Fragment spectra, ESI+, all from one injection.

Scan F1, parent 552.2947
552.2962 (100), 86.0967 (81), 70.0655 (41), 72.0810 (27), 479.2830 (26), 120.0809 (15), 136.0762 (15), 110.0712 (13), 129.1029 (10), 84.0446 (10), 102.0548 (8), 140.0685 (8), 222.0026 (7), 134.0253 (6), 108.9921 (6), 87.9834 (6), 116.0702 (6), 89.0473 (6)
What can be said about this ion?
Low-mass fragments fit 136.0762 C8H10NO+, 129.1029 C6H13N2O+, 120.0809 C8H10N+, 116.0702 C5H10NO2+, 110.0712 C5H8N3+, 102.0548 C4H8NO2+, 86.0967 C5H12N+, 84.0446 C4H6NO+, 72.0810 C4H10N+, 70.0655 C4H8N+. Elutes at 3.7 min.

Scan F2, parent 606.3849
86.0966 (100, C5H12N+), 231.1134 (38, C13H15N2O2+), 120.0810 (35, C8H10N+), 180.1026 (31, C10H14NO2+), 70.0654 (29, C4H8N+), 72.0810 (20, C4H10N+), 344.1986 (13), 359.1603 (12, C19H23N2O5+), 303.1694 (11), 199.1806 (10, C11H23N2O+), 206.1157 (10), 187.1440 (9, C9H19N2O2+), 301.1552 (8, C17H21N2O3+), 129.1024 (8, C6H13N2O+), 162.2125 (7), 362.2089 (7, C19H28N3O4+), 562.1247 (7), 237.1322 (7)
Which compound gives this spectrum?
C31H52N5O7+; most likely C31H51N5O7 as [M+H]+. No structure assigned. Elutes at 4.0 min.

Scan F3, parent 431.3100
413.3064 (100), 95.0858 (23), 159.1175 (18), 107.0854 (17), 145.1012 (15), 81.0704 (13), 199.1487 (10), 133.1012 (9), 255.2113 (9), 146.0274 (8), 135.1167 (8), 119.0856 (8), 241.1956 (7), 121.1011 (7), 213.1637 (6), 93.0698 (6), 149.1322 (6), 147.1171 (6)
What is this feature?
Low-mass fragments fit 159.1175 C12H15+, 149.1322 C11H17+, 147.1171 C11H15+, 145.1012 C11H13+, 135.1167 C10H15+, 133.1012 C10H13+, 121.1011 C9H13+, 119.0856 C9H11+, 107.0854 C8H11+, 95.0858 C7H11+, 93.0698 C7H9+, 81.0704 C6H9+. Elutes at 4.4 min.

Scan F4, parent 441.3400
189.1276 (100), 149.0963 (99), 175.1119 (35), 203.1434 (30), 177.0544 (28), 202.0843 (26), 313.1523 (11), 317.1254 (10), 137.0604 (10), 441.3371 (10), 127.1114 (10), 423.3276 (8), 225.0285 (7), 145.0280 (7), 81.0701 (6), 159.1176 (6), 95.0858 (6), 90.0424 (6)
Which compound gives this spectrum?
Low-mass fragments fit 159.1176 C12H15+, 149.0963 C10H13O+, 137.0604 C8H9O2+, 95.0858 C7H11+, 81.0701 C6H9+. Elutes at 4.7 min.

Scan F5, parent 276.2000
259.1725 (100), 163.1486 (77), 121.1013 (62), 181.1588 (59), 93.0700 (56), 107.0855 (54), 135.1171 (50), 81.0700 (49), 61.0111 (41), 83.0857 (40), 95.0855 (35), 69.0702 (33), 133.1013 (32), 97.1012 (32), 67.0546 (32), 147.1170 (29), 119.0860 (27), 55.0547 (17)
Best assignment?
Formula candidates: C14H30NO2S+, score 0.54. Top candidate: [M+H]+ of C14H29NO2S. If C14H30NO2S+: peaks explained: 259.1725 C14H27O2S+, 181.1588 C12H21O+, 163.1486 C12H19+, 147.1170 C11H15+, 135.1171 C10H15+, 133.1013 C10H13+, 121.1013 C9H13+, 119.0860 C9H11+, 107.0855 C8H11+, 97.1012 C7H13+, 95.0855 C7H11+, 93.0700 C7H9+, 83.0857 C6H11+, 81.0700 C6H9+, 69.0702 C5H9+, 67.0546 C5H7+, 61.0111 C2H5S+, 55.0547 C4H7+. Elutes at 4.7 min.

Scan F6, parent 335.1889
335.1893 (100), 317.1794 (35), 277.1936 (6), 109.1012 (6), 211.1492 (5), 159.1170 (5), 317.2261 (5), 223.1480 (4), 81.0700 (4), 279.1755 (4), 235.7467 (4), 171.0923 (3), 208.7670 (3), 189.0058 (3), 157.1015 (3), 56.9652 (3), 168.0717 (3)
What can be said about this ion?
Precursor loses H2O to 317.1794. Low-mass fragments fit 171.0923 C11H11N2+, 159.1170 C12H15+, 157.1015 C12H13+, 109.1012 C8H13+, 81.0700 C6H9+. Formula candidates: C19H28ClN2O+, score 0.08. Elutes at 4.8 min.

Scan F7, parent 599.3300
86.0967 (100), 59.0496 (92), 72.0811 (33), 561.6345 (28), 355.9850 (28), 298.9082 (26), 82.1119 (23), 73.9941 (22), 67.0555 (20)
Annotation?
Low-mass fragments fit 86.0967 C5H12N+, 72.0811 C4H10N+, 59.0496 C3H7O+. Elutes at 4.9 min.

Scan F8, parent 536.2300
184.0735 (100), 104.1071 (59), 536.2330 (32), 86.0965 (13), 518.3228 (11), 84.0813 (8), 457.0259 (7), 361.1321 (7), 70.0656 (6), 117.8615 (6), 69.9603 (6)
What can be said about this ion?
Low-mass fragments fit 104.1071 C5H14NO+, 86.0965 C5H12N+, 84.0813 C5H10N+, 70.0656 C4H8N+. Formula candidates: C30H34NO8+, score 0.11. Elutes at 4.9 min.

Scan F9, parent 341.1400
183.0291 (100, C8H7O5+), 165.0184 (60, C8H5O4+), 285.0762 (56, C16H13O5+), 341.1383 (31, C20H21O5+ (precursor)), 179.0331 (4), 312.2233 (4), 69.0701 (3), 129.9991 (3)
Annotation?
Tentatively 8-Prenylnaringenin, CC(C)=CCc1c(O)cc(O)c2c1OC(c1ccc(O)cc1)CC2=O (C20H20O5, [M+H]+). Class: Flavonoids. Elutes at 5.2 min.
Ranked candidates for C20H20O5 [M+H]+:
  8-Prenylnaringenin, CC(C)=CCc1c(O)cc(O)c2c1OC(c1ccc(O)cc1)CC2=O (0.50)
  6-Prenylnaringenin, CC(C)=CCc1c(O)cc2c(c1O)C(=O)CC(c1ccc(O)cc1)O2 (0.21)
  not listed (0.29)

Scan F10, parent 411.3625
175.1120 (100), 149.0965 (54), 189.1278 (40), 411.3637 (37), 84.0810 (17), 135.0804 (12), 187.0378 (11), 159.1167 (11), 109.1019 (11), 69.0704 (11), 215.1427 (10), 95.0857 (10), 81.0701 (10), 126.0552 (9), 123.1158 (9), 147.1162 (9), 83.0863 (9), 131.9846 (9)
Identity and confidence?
Low-mass fragments fit 159.1167 C12H15+, 149.0965 C10H13O+, 126.0552 C6H8NO2+, 109.1019 C8H13+, 95.0857 C7H11+, 84.0810 C5H10N+, 83.0863 C6H11+, 81.0701 C6H9+, 69.0704 C5H9+. Elutes at 6.1 min.

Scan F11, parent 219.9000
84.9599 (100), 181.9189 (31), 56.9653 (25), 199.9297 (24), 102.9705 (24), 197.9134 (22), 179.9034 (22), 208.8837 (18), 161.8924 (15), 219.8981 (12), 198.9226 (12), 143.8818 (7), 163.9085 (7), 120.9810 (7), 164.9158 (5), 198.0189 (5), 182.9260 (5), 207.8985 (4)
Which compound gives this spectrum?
Likely inorganic or metal-containing ion. Elutes at 12.1 min.

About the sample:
Organism: Mus musculus
Mass spectrometer: Q Exactive
Method: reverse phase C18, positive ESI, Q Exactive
Extract: methanol-water (1:1)
Project: ABX 3D Mouse Plates 1-16
Tags: 3DMouse
